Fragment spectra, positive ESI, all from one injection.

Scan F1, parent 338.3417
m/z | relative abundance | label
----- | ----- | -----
81.070 | 514 | C6H9+
83.086 | 592 | C6H11+
93.070 | 371 | C7H9+
95.086 | 809 | C7H11+
97.066 | 282 | C6H9O+
97.101 | 999 | C7H13+
100.077 | 334 | C5H10NO+
107.087 | 269 | C8H11+
109.102 | 586 | C8H13+
111.081 | 377 | C7H11O+
111.117 | 385 | C8H15+
114.092 | 287 | C6H12NO+
121.101 | 420 | C9H13+
135.117 | 514 | C10H15+
Call: Tentatively the lipid FA 22:1 amide (C22H43NO, [M+H]+). RT 11.8 min.

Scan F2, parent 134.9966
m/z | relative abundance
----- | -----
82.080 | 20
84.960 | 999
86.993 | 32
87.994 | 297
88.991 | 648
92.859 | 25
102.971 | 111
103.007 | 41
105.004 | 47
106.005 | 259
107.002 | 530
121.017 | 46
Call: Reads as calcium adduct ion (CaC2H7O4+). RT 11.7 min.

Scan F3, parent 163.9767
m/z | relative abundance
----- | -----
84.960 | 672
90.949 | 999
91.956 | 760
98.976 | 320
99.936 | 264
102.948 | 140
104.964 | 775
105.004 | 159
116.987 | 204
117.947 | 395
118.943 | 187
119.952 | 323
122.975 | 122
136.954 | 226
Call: Reads as inorganic or metal-containing ion. RT 11.7 min.

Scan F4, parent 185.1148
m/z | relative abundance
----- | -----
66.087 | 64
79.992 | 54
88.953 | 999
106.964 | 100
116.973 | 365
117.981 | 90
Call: Reads as inorganic or metal-containing ion. RT 11.8 min.

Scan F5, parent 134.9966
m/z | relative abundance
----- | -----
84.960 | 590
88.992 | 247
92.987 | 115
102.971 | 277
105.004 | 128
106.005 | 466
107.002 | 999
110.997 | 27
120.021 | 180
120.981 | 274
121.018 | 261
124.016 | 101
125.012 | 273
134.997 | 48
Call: Reads as calcium adduct ion (CaC2H7O4+). RT 11.8 min.

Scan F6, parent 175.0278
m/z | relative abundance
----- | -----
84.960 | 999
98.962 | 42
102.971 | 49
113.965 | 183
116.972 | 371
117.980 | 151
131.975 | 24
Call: Reads as inorganic or metal-containing ion. RT 11.7 min.

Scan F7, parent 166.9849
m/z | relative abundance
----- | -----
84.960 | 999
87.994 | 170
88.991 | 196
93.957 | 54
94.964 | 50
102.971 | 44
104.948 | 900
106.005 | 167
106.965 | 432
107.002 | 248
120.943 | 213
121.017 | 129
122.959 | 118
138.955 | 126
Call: Reads as inorganic or metal-containing ion. RT 11.7 min.

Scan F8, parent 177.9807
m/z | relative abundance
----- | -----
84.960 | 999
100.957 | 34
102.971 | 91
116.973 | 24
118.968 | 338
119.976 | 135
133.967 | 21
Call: Reads as inorganic or metal-containing ion. RT 11.8 min.

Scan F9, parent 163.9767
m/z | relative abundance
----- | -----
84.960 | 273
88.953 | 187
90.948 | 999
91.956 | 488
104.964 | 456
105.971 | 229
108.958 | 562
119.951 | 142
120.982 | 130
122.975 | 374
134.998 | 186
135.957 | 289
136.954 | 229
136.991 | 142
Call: Reads as inorganic or metal-containing ion. RT 11.8 min.

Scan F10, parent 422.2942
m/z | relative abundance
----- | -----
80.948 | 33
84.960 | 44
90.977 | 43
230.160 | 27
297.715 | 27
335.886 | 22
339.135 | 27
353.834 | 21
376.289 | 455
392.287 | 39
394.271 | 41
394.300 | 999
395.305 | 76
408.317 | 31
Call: Neutral losses: CO to 394.300, CH2O2 to 376.289. Formula candidates: C21H44NO5S+ (40% of fragment height). RT 11.7 min.

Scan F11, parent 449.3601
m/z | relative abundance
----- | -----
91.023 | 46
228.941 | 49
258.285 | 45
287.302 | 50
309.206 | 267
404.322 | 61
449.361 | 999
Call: Composition C26H50NaO4+; not identified further. This scan alone may not settle the call. RT 11.8 min.

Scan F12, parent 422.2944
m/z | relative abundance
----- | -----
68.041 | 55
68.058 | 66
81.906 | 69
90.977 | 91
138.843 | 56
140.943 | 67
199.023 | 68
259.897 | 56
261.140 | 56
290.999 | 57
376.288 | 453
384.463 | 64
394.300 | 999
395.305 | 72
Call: Neutral losses: CO to 394.300. Formula candidates: C21H44NO5S+ (40% of fragment height). RT 11.8 min.

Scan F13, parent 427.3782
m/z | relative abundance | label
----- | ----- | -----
101.060 | 854 | C5H9O2+
111.044 | 999 | C6H7O2+
129.055 | 888 | C6H9O3+
146.113 | 48 | 
147.067 | 275 | C6H11O4+
294.136 | 47 | 
306.929 | 47 | 
417.835 | 49 | 
Call: C26H51O4+; most likely C26H50O4 as [M+H]+. No structure assigned. Likely class: Fatty Acyls. RT 11.7 min.
Possible structures for C26H50O4 [M+H]+ (probability): bis(8-methylnonyl) hexanedioate, CC(C)CCCCCCCOC(=O)CCCCC(=O)OCCCCCCCC(C)C, p=0.21; didecyl hexanedioate, CCCCCCCCCCOC(=O)CCCCC(=O)OCCCCCCCCCC, p=0.08; bis(5-methyl-2-propan-2-ylhexyl) hexanedioate, CC(C)CCC(COC(=O)CCCCC(=O)OCC(CCC(C)C)C(C)C)C(C)C, p=0.03; other, p=0.68

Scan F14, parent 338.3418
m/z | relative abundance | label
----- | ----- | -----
81.071 | 349 | C6H9+
83.086 | 476 | C6H11+
93.070 | 484 | C7H9+
95.086 | 718 | C7H11+
97.066 | 331 | C6H9O+
97.102 | 999 | C7H13+
100.076 | 377 | C5H10NO+
107.086 | 334 | C8H11+
109.102 | 362 | C8H13+
111.081 | 308 | C7H11O+
111.117 | 353 | C8H15+
114.092 | 349 | C6H12NO+
121.101 | 389 | C9H13+
135.117 | 469 | C10H15+
Call: C22H44NO+; most likely C22H43NO as [M+H]+. No structure assigned. Likely class: Fatty Acyls. RT 11.7 min.

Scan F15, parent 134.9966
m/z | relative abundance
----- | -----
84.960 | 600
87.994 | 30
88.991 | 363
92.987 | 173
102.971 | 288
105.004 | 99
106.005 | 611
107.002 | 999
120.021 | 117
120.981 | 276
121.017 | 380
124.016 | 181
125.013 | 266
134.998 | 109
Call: Reads as calcium adduct ion (CaC2H7O4+). RT 11.8 min.

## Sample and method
Instrument: Thermo Fusion
Run type: standard
Material: metabolite standards
Dataset: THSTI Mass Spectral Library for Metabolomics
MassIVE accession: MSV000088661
